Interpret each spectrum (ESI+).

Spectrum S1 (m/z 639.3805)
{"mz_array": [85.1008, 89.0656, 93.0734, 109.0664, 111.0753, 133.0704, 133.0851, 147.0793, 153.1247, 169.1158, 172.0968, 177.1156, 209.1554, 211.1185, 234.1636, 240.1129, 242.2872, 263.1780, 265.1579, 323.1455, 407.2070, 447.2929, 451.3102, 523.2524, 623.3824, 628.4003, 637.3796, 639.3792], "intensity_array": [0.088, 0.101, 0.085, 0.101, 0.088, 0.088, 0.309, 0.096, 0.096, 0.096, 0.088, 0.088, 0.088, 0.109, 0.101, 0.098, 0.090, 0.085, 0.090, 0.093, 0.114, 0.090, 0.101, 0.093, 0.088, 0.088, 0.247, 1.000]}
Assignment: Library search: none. No formula scored well. By mass alone: 109.0664 C7H9O+, 85.1008 C6H13+. Retention 377 s.

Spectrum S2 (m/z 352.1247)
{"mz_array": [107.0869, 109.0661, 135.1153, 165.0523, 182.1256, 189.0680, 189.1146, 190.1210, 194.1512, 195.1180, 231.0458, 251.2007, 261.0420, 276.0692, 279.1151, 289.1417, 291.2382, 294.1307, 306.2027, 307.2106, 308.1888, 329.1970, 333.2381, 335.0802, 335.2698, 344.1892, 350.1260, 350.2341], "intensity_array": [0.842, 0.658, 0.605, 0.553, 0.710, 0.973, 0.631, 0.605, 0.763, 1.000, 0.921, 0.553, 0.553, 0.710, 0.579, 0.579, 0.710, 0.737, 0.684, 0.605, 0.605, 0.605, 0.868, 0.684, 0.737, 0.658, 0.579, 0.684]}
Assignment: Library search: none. No formula scored well. By mass alone: 107.0869 C8H11+. Retention 343 s.

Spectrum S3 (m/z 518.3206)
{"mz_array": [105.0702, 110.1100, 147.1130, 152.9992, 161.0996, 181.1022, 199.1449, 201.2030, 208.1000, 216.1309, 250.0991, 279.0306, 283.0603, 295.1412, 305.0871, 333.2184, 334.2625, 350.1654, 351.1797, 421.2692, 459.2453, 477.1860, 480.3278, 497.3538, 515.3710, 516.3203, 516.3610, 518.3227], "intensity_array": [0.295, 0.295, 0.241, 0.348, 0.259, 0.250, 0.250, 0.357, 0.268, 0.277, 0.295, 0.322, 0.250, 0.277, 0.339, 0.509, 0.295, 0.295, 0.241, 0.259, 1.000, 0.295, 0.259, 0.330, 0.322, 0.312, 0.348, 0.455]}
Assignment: Best ion formula, uncertain: C24H50NNaO7P+. Another ion of the same compound would help confirm this. Retention 353 s.

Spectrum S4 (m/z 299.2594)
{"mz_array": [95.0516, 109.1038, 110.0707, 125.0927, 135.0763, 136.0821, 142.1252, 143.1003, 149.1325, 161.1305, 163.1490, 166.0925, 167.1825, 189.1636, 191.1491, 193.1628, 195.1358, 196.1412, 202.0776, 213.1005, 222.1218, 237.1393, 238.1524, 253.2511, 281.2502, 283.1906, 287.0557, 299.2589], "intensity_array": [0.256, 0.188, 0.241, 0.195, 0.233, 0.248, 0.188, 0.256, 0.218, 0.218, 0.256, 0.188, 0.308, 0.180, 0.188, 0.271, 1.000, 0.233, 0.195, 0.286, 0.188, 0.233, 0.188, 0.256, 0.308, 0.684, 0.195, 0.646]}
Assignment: Best ion formula, uncertain: C18H35O3+. Much of the strong signal is not assigned to this ion. Retention 335 s.

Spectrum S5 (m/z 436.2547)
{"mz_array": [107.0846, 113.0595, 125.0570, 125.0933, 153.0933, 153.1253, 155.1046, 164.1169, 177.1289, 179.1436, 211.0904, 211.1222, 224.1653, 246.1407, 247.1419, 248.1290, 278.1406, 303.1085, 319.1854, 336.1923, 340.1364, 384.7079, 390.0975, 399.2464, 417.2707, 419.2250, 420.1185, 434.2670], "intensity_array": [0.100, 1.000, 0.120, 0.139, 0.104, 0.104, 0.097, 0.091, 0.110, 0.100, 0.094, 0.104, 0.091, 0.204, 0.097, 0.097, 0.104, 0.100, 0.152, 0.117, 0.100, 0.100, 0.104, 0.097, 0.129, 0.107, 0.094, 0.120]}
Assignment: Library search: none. No formula scored well. Retention 278 s.

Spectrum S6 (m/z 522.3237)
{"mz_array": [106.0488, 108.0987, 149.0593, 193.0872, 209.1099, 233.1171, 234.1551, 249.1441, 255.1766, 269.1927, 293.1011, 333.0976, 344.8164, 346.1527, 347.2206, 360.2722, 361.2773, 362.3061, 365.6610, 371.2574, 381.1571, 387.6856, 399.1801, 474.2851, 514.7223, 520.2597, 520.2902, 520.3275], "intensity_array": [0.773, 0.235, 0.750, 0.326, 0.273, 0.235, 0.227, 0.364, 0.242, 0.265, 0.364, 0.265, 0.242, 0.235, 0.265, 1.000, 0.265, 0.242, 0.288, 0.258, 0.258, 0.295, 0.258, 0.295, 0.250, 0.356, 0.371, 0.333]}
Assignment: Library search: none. No formula scored well. Mass differences fit C6H10O5 to 360.2722. By mass alone: 106.0488 C3H8NO3+. Retention 332 s.

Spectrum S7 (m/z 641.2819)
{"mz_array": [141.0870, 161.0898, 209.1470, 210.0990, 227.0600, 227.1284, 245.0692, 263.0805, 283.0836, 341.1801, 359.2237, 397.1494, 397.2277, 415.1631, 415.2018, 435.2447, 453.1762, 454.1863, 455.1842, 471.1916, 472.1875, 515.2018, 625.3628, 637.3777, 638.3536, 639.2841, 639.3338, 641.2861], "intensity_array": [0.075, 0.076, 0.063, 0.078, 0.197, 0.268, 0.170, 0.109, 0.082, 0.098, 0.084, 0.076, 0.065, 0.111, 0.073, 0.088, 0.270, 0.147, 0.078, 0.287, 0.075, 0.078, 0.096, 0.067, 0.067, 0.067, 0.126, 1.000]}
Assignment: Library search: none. Ranked ion formulas (unconfirmed): C32H41N4O10+ (87% of fragment height); C37H41N2O8+ (87% of fragment height). Retention 313 s.

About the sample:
Acquired on: maXis
Study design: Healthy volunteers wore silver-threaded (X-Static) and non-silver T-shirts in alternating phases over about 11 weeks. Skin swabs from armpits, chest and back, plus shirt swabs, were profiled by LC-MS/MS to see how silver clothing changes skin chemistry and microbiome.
Run type: blank
Method: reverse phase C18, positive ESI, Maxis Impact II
Project: Lululemon clothes study
Repository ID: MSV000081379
